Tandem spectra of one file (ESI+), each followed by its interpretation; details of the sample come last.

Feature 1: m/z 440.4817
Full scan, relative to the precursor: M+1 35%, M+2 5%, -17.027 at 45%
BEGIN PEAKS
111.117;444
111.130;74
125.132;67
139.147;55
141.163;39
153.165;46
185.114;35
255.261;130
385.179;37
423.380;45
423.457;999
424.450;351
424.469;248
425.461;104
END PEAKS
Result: Composition C29H62NO+; not identified further. This scan alone may not settle the call. Retention 6.3 min. Energy setting: 20.
Fragment ions: 111.117 C8H15+ | 153.165 C11H21+ | 423.457 C29H59O+ (loss of NH3) | 424.450 C28H58NO+ (loss of CH4)

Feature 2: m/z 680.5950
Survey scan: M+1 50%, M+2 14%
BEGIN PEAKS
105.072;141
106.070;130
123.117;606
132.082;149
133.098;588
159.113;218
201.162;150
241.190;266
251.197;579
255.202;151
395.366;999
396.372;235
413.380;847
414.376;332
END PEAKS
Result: Low-mass fragments fit 132.082 C9H10N+, 123.117 C9H15+. Retention 6.6 min. Energy setting: 20.

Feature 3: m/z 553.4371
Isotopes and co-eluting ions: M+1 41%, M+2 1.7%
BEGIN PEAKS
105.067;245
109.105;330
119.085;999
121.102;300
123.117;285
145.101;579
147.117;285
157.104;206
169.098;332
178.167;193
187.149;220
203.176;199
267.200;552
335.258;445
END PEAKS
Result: Tentative composition C40H57O+. This scan alone may not settle the call. Much of the strong signal is not assigned to this ion. Retention 6.5 min. Energy setting: 20.

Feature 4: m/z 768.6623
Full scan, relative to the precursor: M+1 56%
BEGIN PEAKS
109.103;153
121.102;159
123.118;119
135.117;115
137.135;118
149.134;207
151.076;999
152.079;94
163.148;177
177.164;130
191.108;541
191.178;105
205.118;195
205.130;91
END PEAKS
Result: C53H86NO2+; most likely C53H82O2 as [M+NH4]+. No structure assigned. Likely class: Prenol lipids. Retention 7.2 min. Energy setting: 20.
Possible structures for C53H82O2 [M+NH4]+ (probability): plastochromanol 8, CC(C)=CCCC(C)=CCCC(C)=CCCC(C)=CCCC(C)=CCCC(C)=CCCC(C)=CCCC(C)=CCCC1(C)CCc2cc(O)c(C)c(C)c2O1: 0.29 | plastoquinol-9, CC(C)=CCCC(C)=CCCC(C)=CCCC(C)=CCCC(C)=CCCC(C)=CCCC(C)=CCCC(C)=CCCC(C)=CCc1cc(O)c(C)c(C)c1O: 0.12 | something else: 0.59
Fragment ions: 123.118 C9H15+ | 149.134 C11H17+ | 151.076 C9H11O2+ | 163.148 C12H19+ | 177.164 C13H21+ | 191.108 C12H15O2+

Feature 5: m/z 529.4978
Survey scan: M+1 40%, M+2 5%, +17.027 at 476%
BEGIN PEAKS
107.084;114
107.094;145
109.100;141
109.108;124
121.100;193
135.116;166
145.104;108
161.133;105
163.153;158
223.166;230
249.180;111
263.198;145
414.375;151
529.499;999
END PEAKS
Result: Low-mass fragments fit 161.133 C12H17+. Retention 6.5 min. Energy setting: 20.

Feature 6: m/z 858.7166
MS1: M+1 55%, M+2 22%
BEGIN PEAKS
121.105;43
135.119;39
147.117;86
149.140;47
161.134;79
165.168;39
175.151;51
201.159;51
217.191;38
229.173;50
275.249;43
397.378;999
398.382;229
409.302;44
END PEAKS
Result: Composition C53H96NO7+; not identified further. Much of the strong signal is not assigned to this ion. Retention 6.4 min. Energy setting: 20.

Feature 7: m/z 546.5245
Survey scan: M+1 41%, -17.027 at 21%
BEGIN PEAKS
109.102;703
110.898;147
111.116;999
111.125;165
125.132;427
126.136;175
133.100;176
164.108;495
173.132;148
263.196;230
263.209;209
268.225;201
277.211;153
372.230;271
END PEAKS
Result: Tentative formulas, best first: C36H68NO2+ 0.59. Assuming C36H68NO2+: main product ions: 164.108 C10H14NO+, 125.132 C9H17+, 111.116 C8H15+, 109.102 C8H13+. Retention 6.5 min. Energy setting: 20.

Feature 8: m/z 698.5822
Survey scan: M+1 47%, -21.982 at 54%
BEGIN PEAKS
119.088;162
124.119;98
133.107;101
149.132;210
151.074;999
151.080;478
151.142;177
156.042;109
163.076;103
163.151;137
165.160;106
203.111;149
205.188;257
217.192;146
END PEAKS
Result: Tentative composition C46H77NNaO2+. Another ion of the same compound would help confirm this. Retention 7.2 min. Energy setting: 20.
Fragment ions: 149.132 C11H17+ | 151.074 C7H12NaO2+ | 156.042 C8H7NNaO+ | 163.076 C10H11O2+

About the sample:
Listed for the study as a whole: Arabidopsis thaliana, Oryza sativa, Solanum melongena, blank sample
Mass spectrometer: Waters XEVO-G2QTOF
Dataset: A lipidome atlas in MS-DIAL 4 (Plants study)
